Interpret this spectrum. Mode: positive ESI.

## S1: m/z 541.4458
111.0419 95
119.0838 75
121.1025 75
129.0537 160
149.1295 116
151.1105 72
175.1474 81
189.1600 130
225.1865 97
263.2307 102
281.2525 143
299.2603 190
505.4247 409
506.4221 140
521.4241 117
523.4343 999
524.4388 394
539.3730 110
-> Composition C32H61O6+; not identified further. A better scan would help confirm this. Estimated probability 0.93. It comes off at 630 s.
Assigned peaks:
- 129.0537 = C6H9O3+
- 151.1105 = C10H15O+
- 175.1474 = C13H19+
- 505.4247 = C32H57O4+ (loss of 2 H2O)
- 523.4343 = C32H59O5+ (loss of H2O)

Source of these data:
Sample origin: Homo sapiens
Mass spectrometer: maXis 4G
Preparation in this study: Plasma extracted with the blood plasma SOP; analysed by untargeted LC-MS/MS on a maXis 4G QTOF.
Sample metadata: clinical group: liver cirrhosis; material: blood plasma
Title: Nobel twin study blood plasma
Keywords: blood, serum, twins, NAFLD, Cirrhosis
